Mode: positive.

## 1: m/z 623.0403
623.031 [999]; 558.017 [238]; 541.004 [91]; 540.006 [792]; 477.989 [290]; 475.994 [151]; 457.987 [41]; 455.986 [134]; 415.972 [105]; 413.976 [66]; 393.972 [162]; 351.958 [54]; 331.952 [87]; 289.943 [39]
Likely inorganic or metal-containing ion. A better scan would help confirm this. Eluted at 318 s.

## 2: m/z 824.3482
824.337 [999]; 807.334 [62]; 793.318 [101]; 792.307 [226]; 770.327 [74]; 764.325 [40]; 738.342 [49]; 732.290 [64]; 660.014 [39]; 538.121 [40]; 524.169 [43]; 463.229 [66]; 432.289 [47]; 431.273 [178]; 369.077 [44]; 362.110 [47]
Tentatively COC1C=COC2(C)Oc3c(C)c(O)c4c(O)c(c5c(nc6cc(C)ccn65)c4c3C2=O)NC(=O)C(C)=CC=CC(C)C(O)C(CO)C(O)C(C)C(OC(C)=O)C1C or a related isomer (C43H51N3O12, [M+Na]+). Another ion of the same compound would help confirm this. Eluted at 320 s.
Peak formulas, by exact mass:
  824.337: C43H51N3NaO12+ precursor
  792.307: C42H47N3NaO11+ (CH4O lost)

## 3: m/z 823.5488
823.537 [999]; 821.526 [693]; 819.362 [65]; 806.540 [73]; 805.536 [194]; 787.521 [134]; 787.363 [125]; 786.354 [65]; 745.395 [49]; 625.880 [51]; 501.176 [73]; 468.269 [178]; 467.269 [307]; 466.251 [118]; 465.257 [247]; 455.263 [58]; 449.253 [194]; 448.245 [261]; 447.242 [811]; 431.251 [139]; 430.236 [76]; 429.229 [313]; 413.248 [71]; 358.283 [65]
Best ion formula, uncertain: C48H80KO8+. Another ion of the same compound would help confirm this. Eluted at 338 s.
Peak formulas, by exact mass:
  823.537: C48H80KO8+ precursor
  805.536: C48H78KO7+ (H2O lost)
  787.521: C48H76KO6+ (2 H2O lost)
  467.269: C24H44KO6+
  465.257: C24H42KO6+
  455.263: C24H39O8+
  447.242: C31H36K+
  429.229: C25H33O6+

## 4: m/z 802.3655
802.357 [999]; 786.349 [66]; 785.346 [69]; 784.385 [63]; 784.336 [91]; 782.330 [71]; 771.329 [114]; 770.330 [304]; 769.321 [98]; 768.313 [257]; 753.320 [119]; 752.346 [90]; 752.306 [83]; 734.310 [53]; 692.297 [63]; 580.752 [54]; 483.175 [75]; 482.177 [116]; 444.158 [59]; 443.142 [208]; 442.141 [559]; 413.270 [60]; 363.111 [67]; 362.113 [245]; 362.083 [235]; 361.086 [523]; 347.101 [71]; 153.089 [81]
Ion C43H52N3O12+, likely [M+H]+ of C43H51N3O12; structure open. A better scan would help confirm this. Eluted at 329 s.
Peak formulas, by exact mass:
  802.357: C43H52N3O12+ precursor
  784.336: C43H50N3O11+ (H2O lost)
  770.330: C42H48N3O11+ (CH4O lost)
  768.313: C42H46N3O11+ (CH6O lost)
Candidates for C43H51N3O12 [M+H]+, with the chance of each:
  COC1C=COC2(C)Oc3c(C)c(O)c4c(O)c(c5c(nc6cc(C)ccn65)c4c3C2=O)NC(=O)C(CO)=CC=CC(C)C(O)C(C)C(O)C(C)C(OC(C)=O)C1C 6%
  COC1C=COC2(C)Oc3c(C)c(O)c4c(O)c(c5c(nc6cc(C)ccn65)c4c3C2=O)NC(=O)C(C)=CC=CC(CO)C(O)C(C)C(O)C(C)C(OC(C)=O)C1C 5%
  COC1C=COC2(C)Oc3c(C)c(O)c4c(O)c(c5c(nc6cc(C)ccn65)c4c3C2=O)NC(=O)C(C)=CC=CC(C)(O)C(O)C(C)C(O)C(C)C(OC(C)=O)C1C (in silico) 3%
  none of these 86%

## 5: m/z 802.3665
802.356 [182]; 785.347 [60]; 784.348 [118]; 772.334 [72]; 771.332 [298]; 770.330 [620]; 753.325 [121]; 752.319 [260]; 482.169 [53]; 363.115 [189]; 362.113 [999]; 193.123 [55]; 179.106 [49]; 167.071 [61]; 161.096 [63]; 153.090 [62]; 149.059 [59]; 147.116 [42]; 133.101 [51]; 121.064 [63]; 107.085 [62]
Ion C43H52N3O12+, likely [M+H]+ of C43H51N3O12; structure open. Eluted at 321 s.
Peak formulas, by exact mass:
  802.356: C43H52N3O12+ precursor
  784.348: C43H50N3O11+ (H2O lost)
  770.330: C42H48N3O11+ (CH4O lost)
  752.319: C42H46N3O10+ (CH6O2 lost)
  193.123: C12H17O2+
  179.106: C11H15O2+
  161.096: C11H13O+
  153.090: C9H13O2+
  149.059: C9H9O2+
  147.116: C11H15+
  133.101: C10H13+
  121.064: C8H9O+
  107.085: C8H11+
Candidates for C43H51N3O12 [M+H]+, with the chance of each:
  COC1C=COC2(C)Oc3c(C)c(O)c4c(O)c(c5c(nc6cc(C)ccn65)c4c3C2=O)NC(=O)C(CO)=CC=CC(C)C(O)C(C)C(O)C(C)C(OC(C)=O)C1C 7%
  COC1C=COC2(C)Oc3c(C)c(O)c4c(O)c(c5c(nc6cc(C)ccn65)c4c3C2=O)NC(=O)C(C)=CC=CC(CO)C(O)C(C)C(O)C(C)C(OC(C)=O)C1C 6%
  COC1C=COC2(C)Oc3c(C)c(O)c4c(O)c(c5c(nc6cc(C)ccn65)c4c3C2=O)NC(=O)C(C)=CC=CC(C)(O)C(O)C(C)C(O)C(C)C(OC(C)=O)C1C (in silico) 3%
  none of these 84%

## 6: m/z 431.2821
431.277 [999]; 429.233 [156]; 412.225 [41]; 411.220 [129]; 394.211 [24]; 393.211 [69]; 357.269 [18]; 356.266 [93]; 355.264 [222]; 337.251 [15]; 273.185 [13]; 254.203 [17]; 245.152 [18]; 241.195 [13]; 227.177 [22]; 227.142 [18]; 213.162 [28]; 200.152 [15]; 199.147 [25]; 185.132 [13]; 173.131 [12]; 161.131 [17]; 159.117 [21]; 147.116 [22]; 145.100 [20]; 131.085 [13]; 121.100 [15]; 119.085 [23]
Composition C24H40NaO5+; not identified further. A better scan would help confirm this. Eluted at 313 s.

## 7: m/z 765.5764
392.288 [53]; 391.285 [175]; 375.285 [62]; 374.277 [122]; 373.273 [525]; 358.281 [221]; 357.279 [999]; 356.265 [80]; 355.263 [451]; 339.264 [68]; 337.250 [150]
Best ion formula, uncertain: C48H77O7+. Eluted at 338 s.
Peak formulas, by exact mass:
  391.285: C24H39O4+
  375.285: C24H39O3+
  373.273: C24H37O3+
  357.279: C24H37O2+
  355.263: C24H35O2+
  339.264: C24H35O+
  337.250: C24H33O+

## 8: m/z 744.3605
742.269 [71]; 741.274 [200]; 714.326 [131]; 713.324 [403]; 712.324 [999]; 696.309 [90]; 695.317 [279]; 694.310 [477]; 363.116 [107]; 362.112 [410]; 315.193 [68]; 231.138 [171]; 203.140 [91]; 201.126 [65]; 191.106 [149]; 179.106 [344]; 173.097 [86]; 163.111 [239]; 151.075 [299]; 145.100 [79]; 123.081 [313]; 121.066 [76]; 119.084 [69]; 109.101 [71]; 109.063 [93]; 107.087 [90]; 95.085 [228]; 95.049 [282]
Tentatively COC1C=COC2(C)Oc3c(C)c(O)c4c(O)c(c5c(nc6cc(C)ccn65)c4c3C2=O)NC(=O)C(C)=CC=CC(C)C(O)C(C)C(O)C(C)C(O)C1C (C41H49N3O10, [M+H]+). Class: Macrolactams. Eluted at 308 s.
Peak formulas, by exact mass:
  712.324: C40H46N3O9+ (CH4O lost)
  694.310: C40H44N3O8+ (CH6O2 lost)
  231.138: C15H19O2+
  201.126: C14H17O+
  191.106: C12H15O2+
  179.106: C11H15O2+
  173.097: C12H13O+
  163.111: C11H15O+
  151.075: C9H11O2+
  145.100: C11H13+
  123.081: C8H11O+
  121.066: C8H9O+
  119.084: C9H11+
  109.101: C8H13+
  109.063: C7H9O+
  107.087: C8H11+
  95.085: C7H11+
  95.049: C6H7O+
Candidates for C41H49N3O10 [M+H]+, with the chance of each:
  COC1C=COC2(C)Oc3c(C)c(O)c4c(O)c(c5c(nc6cc(C)ccn65)c4c3C2=O)NC(=O)C(C)=CC=CC(C)C(O)C(C)C(O)C(C)C(O)C1C 70%
  none of these 30%

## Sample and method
Species: Homo sapiens
Instrument: maXis
Preparation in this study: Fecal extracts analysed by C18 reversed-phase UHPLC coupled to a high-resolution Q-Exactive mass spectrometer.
Material: feces
Clinical group: Crohn's disease
Project: IBD Severity Part 2 Human Samples
